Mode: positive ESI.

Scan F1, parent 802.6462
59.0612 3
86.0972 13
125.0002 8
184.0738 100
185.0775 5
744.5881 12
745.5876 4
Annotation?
A weak lead: SM 39:3;O3, C44H85N2O7P, [M+NH4]+. Retention 13.0 min.
Fragment ions: m/z 86.0972 C5H12N+; m/z 125.0002 C2H6O4P+; m/z 745.5876 C41H82N2O7P+

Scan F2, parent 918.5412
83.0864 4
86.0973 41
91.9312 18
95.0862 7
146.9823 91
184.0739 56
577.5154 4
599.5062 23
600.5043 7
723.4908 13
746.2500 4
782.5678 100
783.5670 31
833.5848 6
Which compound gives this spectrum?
Fragments with one fitting formula: 95.0862 C7H11+, 86.0973 C5H12N+. Retention 13.0 min.

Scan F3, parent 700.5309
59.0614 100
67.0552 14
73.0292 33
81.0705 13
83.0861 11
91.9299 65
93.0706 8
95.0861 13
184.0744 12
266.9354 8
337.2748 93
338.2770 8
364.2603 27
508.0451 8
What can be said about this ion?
The ion is C39H75NO7P+. Retention 13.0 min.

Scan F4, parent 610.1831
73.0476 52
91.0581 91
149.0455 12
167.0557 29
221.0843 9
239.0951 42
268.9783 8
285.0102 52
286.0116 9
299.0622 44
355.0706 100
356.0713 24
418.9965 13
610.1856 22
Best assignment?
Reads as siloxane background ion. Retention 13.0 min.

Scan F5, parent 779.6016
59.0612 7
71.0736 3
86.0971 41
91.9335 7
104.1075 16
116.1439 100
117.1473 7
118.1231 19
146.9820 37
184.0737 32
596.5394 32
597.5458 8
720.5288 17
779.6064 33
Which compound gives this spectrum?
A weak lead: SM 38:2;O2, C43H85N2O6P, [M+Na]+. Retention 13.0 min.
Fragment ions: m/z 59.0612 C2H7N2+; m/z 86.0971 C5H12N+; m/z 104.1075 C5H14NO+; m/z 116.1439 C7H18N+; m/z 118.1231 C6H16NO+; m/z 779.6064 C43H85N2NaO6P+ (precursor)

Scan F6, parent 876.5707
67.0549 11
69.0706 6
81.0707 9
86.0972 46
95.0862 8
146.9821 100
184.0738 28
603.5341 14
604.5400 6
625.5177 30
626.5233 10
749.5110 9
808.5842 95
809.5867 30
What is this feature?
Fragments with one fitting formula: 95.0862 C7H11+, 86.0972 C5H12N+, 81.0707 C6H9+, 69.0706 C5H9+, 67.0549 C5H7+. Retention 13.1 min.

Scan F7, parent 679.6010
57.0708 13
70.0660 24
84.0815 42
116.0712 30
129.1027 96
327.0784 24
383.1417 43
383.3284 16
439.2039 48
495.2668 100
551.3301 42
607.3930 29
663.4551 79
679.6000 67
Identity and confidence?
Fragments with one fitting formula: 116.0712 C5H10NO2+, 84.0815 C5H10N+, 70.0660 C4H8N+, 57.0708 C4H9+. Possible markers: 84.0815 (lysine or pipecolate immonium), 70.0660 (proline immonium). Retention 13.1 min.

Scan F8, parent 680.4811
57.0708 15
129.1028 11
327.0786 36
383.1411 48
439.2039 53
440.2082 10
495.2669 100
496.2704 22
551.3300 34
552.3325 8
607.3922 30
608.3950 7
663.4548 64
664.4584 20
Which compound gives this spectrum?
[M+NH4]+ of C42H63O4P, probably Tris(2,4-di-tert-butylphenyl)phosphate, CC(C)(C)c1ccc(OP(=O)(Oc2ccc(C(C)(C)C)cc2C(C)(C)C)Oc2ccc(C(C)(C)C)cc2C(C)(C)C)c(C(C)(C)C)c1. Likely class: Organic phosphoric acids and derivatives. Retention 13.1 min.
Fragment ions: m/z 57.0708 C4H9+ (piece *C(C)(C)C); m/z 327.0786 C18H16O4P+; m/z 383.1411 C22H24O4P+; m/z 439.2039 C26H32O4P+; m/z 495.2669 C30H40O4P+; m/z 551.3300 C34H48O4P+; m/z 607.3922 C38H56O4P+; m/z 663.4548 C42H64O4P+
Structure candidates for C42H63O4P [M+NH4]+, most likely first: Tris(2,4-di-tert-butylphenyl)phosphate, CC(C)(C)c1ccc(OP(=O)(Oc2ccc(C(C)(C)C)cc2C(C)(C)C)Oc2ccc(C(C)(C)C)cc2C(C)(C)C)c(C(C)(C)C)c1, p=0.85; none of these, p=0.15

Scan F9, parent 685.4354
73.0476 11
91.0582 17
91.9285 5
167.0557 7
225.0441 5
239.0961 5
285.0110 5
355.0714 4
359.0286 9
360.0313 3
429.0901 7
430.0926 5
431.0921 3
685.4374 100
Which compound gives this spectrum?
Reads as siloxane background ion. Retention 13.1 min.

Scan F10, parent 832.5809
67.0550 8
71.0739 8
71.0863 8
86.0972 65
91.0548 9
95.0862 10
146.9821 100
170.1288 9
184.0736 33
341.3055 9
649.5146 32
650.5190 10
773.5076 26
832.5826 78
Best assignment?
Ion C46H84NNaO8P+, likely [M+Na]+ of C46H84NO8P; structure open. Likely class: Glycerophospholipids. Retention 13.1 min.
Fragment ions: m/z 67.0550 C5H7+; m/z 71.0863 C5H11+; m/z 86.0972 C5H12N+; m/z 91.0548 C7H7+; m/z 95.0862 C7H11+; m/z 146.9821 C2H5NaO4P+; m/z 341.3055 C21H41O3+; m/z 832.5826 C46H84NNaO8P+ (precursor)

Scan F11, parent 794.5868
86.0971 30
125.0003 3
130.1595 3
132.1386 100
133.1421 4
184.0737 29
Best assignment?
Fragments with one fitting formula: 132.1386 C7H18NO+, 86.0971 C5H12N+. Retention 13.1 min.

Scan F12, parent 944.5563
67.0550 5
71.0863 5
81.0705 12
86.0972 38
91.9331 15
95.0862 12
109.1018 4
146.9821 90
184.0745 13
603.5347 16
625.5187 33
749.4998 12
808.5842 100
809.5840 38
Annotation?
Fragments with one fitting formula: 95.0862 C7H11+, 86.0972 C5H12N+, 81.0705 C6H9+, 67.0550 C5H7+. Retention 13.1 min.

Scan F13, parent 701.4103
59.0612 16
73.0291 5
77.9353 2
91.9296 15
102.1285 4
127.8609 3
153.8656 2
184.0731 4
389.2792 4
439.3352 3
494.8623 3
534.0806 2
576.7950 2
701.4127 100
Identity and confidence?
Best ion formula, uncertain: C42H63KO4P+. This ion alone may not settle the call. Retention 13.1 min.

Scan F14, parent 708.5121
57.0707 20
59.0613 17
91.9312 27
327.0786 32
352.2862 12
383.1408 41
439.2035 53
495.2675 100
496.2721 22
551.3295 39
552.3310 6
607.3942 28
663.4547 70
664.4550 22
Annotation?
Losses from the precursor: C2H7N to 663.4547. Fragments with one fitting formula: 59.0613 C2H7N2+, 57.0707 C4H9+. Retention 13.1 min.

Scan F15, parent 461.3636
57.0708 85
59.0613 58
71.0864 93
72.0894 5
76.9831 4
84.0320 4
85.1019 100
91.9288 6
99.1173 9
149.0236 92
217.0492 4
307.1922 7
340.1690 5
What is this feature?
Tentatively CC(C)CCCCCCCCOC(=O)c1ccccc1C(=O)OCCCCCCCC(C)C or a related isomer (C29H48O4, [M+H]+). Likely class: Benzene and substituted derivatives. Retention 13.2 min.
Fragment ions: m/z 57.0708 C4H9+; m/z 71.0864 C5H11+; m/z 85.1019 C6H13+; m/z 99.1173 C7H15+; m/z 149.0236 C8H5O3+; m/z 307.1922 C18H27O4+
Structure candidates for C29H48O4 [M+H]+, most likely first: CC(C)CCCCCCCCOC(=O)c1ccccc1C(=O)OCCCCCCCC(C)C, p=0.10; 1-O-decyl 2-O-undecyl benzene-1,2-dicarboxylate, CCCCCCCCCCCOC(=O)c1ccccc1C(=O)OCCCCCCCCCC, p=0.08; CC(C)CCCCCCCCCCOC(=O)c1ccccc1C(=O)OCCCCCC(C)C, p=0.05; 1-O-decyl 2-O-(9-methyldecyl) benzene-1,2-dicarboxylate, CCCCCCCCCCOC(=O)c1ccccc1C(=O)OCCCCCCCCC(C)C, p=0.04; 2-O-(8-methylnonyl) 1-O-undecyl benzene-1,2-dicarboxylate, CCCCCCCCCCCOC(=O)c1ccccc1C(=O)OCCCCCCCC(C)C, p=0.03; none of these, p=0.70

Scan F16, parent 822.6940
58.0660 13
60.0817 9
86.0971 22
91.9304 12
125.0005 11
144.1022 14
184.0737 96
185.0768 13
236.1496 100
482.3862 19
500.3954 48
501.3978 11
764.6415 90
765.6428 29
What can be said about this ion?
Fragments with one fitting formula: 86.0971 C5H12N+, 60.0817 C3H10N+, 58.0660 C3H8N+. Retention 13.2 min.

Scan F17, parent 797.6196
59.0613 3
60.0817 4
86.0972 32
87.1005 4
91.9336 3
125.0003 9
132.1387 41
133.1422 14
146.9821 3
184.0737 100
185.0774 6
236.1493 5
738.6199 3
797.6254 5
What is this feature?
Fragments with one fitting formula: 132.1387 C7H18NO+, 86.0972 C5H12N+. Retention 13.2 min.

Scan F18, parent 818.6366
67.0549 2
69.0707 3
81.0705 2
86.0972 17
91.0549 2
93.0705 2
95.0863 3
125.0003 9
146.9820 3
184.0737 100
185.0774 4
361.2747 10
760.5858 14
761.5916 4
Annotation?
Best ion formula, uncertain: C47H90NNaO6P+. This ion alone may not settle the call. Retention 13.2 min.
Fragment ions: m/z 86.0972 C5H12N+

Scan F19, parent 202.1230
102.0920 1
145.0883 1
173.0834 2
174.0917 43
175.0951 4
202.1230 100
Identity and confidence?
Tentatively 6-ethoxy-2,4-dimethylquinoline, CCOc1ccc2nc(C)cc(C)c2c1 (C13H15NO, [M+H]+). Likely class: Quinolines and derivatives. Retention 13.2 min.
Fragment ions: m/z 174.0917 C11H12NO+; m/z 202.1230 C13H16NO+ (precursor)
Structure candidates for C13H15NO [M+H]+, most likely first: 6-ethoxy-2,4-dimethylquinoline, CCOc1ccc2nc(C)cc(C)c2c1, p=0.67; none of these, p=0.33

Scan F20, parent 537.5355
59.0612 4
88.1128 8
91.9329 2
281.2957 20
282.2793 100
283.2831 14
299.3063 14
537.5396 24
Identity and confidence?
Tentatively N-[2-(hexadecanoylamino)ethyl]hexadecanamide, CCCCCCCCCCCCCCCC(=O)NCCNC(=O)CCCCCCCCCCCCCCC or a related isomer (C34H68N2O2, [M+H]+). Likely class: Fatty Acyls. Retention 13.2 min.
Fragment ions: m/z 88.1128 C5H14N+; m/z 281.2957 C18H37N2+; m/z 282.2793 C18H36NO+; m/z 299.3063 C18H39N2O+; m/z 537.5396 C34H69N2O2+ (precursor)
Structure candidates for C34H68N2O2 [M+H]+, most likely first: N-[2-(hexadecanoylamino)ethyl]hexadecanamide, CCCCCCCCCCCCCCCC(=O)NCCNC(=O)CCCCCCCCCCCCCCC, p=0.68; none of these, p=0.32

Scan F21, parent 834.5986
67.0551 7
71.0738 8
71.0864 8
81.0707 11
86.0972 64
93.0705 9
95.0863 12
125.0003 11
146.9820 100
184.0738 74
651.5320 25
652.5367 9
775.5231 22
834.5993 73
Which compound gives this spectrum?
Ion C46H86NNaO8P+, likely [M+Na]+ of C46H86NO8P; structure open. Likely class: Glycerophospholipids. Retention 13.3 min.
Fragment ions: m/z 67.0551 C5H7+; m/z 71.0864 C5H11+; m/z 81.0707 C6H9+; m/z 86.0972 C5H12N+; m/z 93.0705 C7H9+; m/z 95.0863 C7H11+; m/z 146.9820 C2H5NaO4P+; m/z 834.5993 C46H86NNaO8P+ (precursor)

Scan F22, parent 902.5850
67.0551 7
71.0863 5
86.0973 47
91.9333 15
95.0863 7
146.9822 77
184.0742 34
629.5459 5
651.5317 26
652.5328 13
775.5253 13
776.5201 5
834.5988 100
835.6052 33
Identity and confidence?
Best ion formula, uncertain: C49H86NNaO10P+. This ion alone may not settle the call. Retention 13.3 min.
Fragment ions: m/z 67.0551 C5H7+; m/z 71.0863 C5H11+; m/z 86.0973 C5H12N+; m/z 95.0863 C7H11+; m/z 146.9822 C2H5NaO4P+; m/z 776.5201 C42H76NNaO8P+

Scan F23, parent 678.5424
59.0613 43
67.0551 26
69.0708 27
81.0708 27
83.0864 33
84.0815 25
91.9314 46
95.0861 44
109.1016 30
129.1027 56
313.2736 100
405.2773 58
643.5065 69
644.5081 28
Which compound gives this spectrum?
Losses from the precursor: H2O + NH3 to 643.5065. Fragments with one fitting formula: 109.1016 C8H13+, 95.0861 C7H11+, 84.0815 C5H10N+, 83.0864 C6H11+, 81.0708 C6H9+, 69.0708 C5H9+, 67.0551 C5H7+, 59.0613 C2H7N2+. Possible markers: 84.0815 (lysine or pipecolate immonium). Retention 13.3 min.

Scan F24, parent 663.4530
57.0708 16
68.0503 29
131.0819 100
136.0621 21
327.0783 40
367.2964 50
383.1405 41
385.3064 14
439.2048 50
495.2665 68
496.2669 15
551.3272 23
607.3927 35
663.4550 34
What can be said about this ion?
The ion is C42H64O4P+. Retention 13.3 min.
Fragment ions: m/z 57.0708 C4H9+; m/z 327.0783 C18H16O4P+; m/z 383.1405 C22H24O4P+; m/z 439.2048 C26H32O4P+; m/z 495.2665 C30H40O4P+; m/z 607.3927 C38H56O4P+; m/z 663.4550 C42H64O4P+ (precursor)

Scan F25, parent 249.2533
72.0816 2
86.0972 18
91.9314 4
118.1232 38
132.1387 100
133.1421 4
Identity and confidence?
Fragments with one fitting formula: 132.1387 C7H18NO+, 118.1232 C6H16NO+. Retention 13.3 min.

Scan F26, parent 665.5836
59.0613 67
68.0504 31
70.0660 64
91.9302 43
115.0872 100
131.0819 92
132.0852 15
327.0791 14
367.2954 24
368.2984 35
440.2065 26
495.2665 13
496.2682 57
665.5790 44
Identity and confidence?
Ion C40H77N2O5+, likely [M+H]+ of C40H76N2O5; structure open. Likely class: Carboxylic acids and derivatives. Retention 13.3 min.
Fragment ions: m/z 59.0613 C2H7N2+; m/z 68.0504 C4H6N+; m/z 70.0660 C4H8N+; m/z 115.0872 C5H11N2O+; m/z 131.0819 C5H11N2O2+; m/z 367.2954 C21H39N2O3+; m/z 665.5790 C40H77N2O5+ (precursor)
Structure candidates for C40H76N2O5 [M+H]+, most likely first: CCCCCCC=CC(CCCCCCC(=O)NC(CCCN)C(=O)O)OC(=O)CCCCCCCCCCCCCCCCCC, p=0.11; CCCCCCCCCCCCCC(CC(=O)NC(CCCN)C(=O)O)OC(=O)CCCCCCCCCC1CC1CCCCCC, p=0.06; none of these, p=0.83

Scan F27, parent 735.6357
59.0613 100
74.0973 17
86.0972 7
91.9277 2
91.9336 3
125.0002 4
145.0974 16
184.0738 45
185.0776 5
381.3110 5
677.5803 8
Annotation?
Fragments with one fitting formula: 145.0974 C6H13N2O2+, 86.0972 C5H12N+, 74.0973 C4H12N+, 59.0613 C2H7N2+. Retention 13.3 min.

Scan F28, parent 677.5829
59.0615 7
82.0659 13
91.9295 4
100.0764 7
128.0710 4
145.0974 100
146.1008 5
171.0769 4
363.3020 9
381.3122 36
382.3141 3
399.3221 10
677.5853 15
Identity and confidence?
Best ion formula, uncertain: C41H77N2O5+. This ion alone may not settle the call. Retention 13.4 min.
Fragment ions: m/z 59.0615 C2H7N2+; m/z 82.0659 C5H8N+; m/z 100.0764 C5H10NO+; m/z 128.0710 C6H10NO2+; m/z 145.0974 C6H13N2O2+; m/z 171.0769 C7H11N2O3+; m/z 363.3020 C22H39N2O2+; m/z 381.3122 C22H41N2O3+; m/z 399.3221 C22H43N2O4+; m/z 677.5853 C41H77N2O5+ (precursor)

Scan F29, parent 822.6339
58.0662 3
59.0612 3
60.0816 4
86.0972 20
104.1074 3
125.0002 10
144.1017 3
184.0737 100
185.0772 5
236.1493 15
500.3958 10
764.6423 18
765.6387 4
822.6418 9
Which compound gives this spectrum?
Likely the lipid PC O-40:5 (C48H88NO7P, [M+H]+). Retention 13.4 min.
Fragment ions: m/z 60.0816 C3H10N+; m/z 86.0972 C5H12N+; m/z 125.0002 C2H6O4P+; m/z 184.0737 C5H15NO4P+; m/z 822.6418 C48H89NO7P+ (precursor)

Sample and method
Organism: Homo sapiens
Mass spectrometer: Q-Exactive
Preparation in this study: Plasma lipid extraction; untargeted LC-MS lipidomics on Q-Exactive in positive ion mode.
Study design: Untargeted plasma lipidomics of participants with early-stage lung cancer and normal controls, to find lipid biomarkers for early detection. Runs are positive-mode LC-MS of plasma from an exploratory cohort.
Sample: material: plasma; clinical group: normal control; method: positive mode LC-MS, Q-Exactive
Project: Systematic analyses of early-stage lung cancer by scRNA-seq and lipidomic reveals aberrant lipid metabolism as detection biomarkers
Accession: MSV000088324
